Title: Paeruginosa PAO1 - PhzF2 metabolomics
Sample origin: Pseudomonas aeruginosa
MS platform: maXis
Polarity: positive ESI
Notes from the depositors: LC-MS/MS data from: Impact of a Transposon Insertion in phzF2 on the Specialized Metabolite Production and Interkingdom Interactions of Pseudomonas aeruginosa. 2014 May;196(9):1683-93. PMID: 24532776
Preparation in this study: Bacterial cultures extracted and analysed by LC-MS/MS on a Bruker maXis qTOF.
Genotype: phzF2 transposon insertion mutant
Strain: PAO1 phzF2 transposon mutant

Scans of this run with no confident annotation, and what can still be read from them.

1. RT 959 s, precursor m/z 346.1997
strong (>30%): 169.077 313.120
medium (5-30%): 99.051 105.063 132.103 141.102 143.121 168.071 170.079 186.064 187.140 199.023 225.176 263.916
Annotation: Neutral losses: C8H13NO5 to 143.121.

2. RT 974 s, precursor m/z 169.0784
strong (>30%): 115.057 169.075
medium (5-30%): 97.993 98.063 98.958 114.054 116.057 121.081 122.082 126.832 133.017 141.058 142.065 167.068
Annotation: Composition C11H9N2+; not identified further. A better scan would help confirm this.

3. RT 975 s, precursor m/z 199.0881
strong (>30%): 154.066 [C11H8N+ loss of CH3NO] 181.076 [C12H9N2+ loss of H2O]
medium (5-30%): 101.039 [C8H5+ loss of C4H6N2O] 112.024 124.111 127.054 [C10H7+ loss of C2H4N2O] 128.051 [C9H6N+ loss of C3H5NO] 145.062 153.054 155.065 179.066 182.077
weak (<5%): 180.064 182.160
Annotation: C12H11N2O+; most likely C12H10N2O as [M+H]+. No structure assigned.

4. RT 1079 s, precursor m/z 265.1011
strong (>30%): 206.085 207.090 219.094 [C15H11N2+ loss of CH2O2] 247.086 [C16H11N2O+ loss of H2O] 265.101
medium (5-30%): 130.072 143.076 167.061 [C11H7N2+ loss of C5H6O2] 185.070 [C11H9N2O+ loss of C5H4O] 208.093 220.094 235.091 238.133 248.092
Annotation: [M+H]+ of C16H12N2O2; a weak lead is Perlolyrine, OCc1ccc(-c2nccc3c2[nH]c2ccccc23)o1 or something close to it. A better scan would help confirm this.
Ranked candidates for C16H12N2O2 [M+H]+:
Perlolyrine, OCc1ccc(-c2nccc3c2[nH]c2ccccc23)o1: 0.34
OCc1ccc(-c2nccc3[nH]c4ccccc4c23)o1: 0.08
[2-(9H-pyrido[3,4-b]indol-1-yl)furan-3-yl]methanol, OCc1ccoc1-c1nccc2c1[nH]c1ccccc12: 0.04
none of these: 0.54

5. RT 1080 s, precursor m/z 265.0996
strong (>30%): 206.085 219.092 [C15H11N2+ loss of CH2O2] 247.085 [C16H11N2O+ loss of H2O] 265.098 [C16H13N2O2+ (precursor)]
medium (5-30%): 167.059 [C11H7N2+ from *c1nccc2c1[nH]c1ccccc12] 182.084 185.071 [C11H9N2O+ loss of C5H4O] 205.078 [C14H9N2+ loss of C2H4O2] 207.090 208.099 209.112 229.086 235.087 [C15H11N2O+ loss of CH2O] 248.092
Annotation: Likely Perlolyrine, OCc1ccc(-c2nccc3c2[nH]c2ccccc23)o1 (C16H12N2O2, [M+H]+).
Ranked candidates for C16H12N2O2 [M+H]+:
Perlolyrine, OCc1ccc(-c2nccc3c2[nH]c2ccccc23)o1: 0.71
none of these: 0.29

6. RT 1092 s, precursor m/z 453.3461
strong (>30%): 209.165 [C12H21N2O+] 210.149 [C12H20NO2+] 326.279 [C18H36N3O2+] 336.232 435.340 453.347 [C24H45N4O4+ (precursor)]
medium (5-30%): 100.113 [C6H14N+] 140.072 [C7H10NO2+] 192.134 [C7H18N3O3+] 211.145 [C11H19N2O2+] 226.192 [C12H24N3O+] 228.162 308.261 [C19H34NO2+] 436.337
Annotation: Composition C24H45N4O4+; not identified further. A better scan would help confirm this.

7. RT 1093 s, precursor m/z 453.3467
strong (>30%): 209.165 [C12H21N2O+] 210.151 [C12H20NO2+] 326.285 [C23H36N+] 336.234 435.335 [C24H43N4O3+ loss of H2O] 453.347 [C24H45N4O4+ (precursor)]
medium (5-30%): 100.114 182.157 211.155 226.190 [C12H24N3O+] 227.168 308.270 [C18H34N3O+] 417.311 436.338
Annotation: Composition C24H45N4O4+; not identified further. A better scan would help confirm this.

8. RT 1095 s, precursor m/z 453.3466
strong (>30%): 209.165 [C12H21N2O+] 210.151 435.334 [C24H43N4O3+ loss of H2O] 453.344 [C24H45N4O4+ (precursor)]
medium (5-30%): 100.114 111.047 211.162 226.190 [C12H24N3O+] 227.175 [C12H23N2O2+] 228.167 326.280 [C18H36N3O2+] 327.300 [C19H39N2O2+] 336.227 [C18H30N3O3+] 436.341
Annotation: Tentative composition C24H45N4O4+.
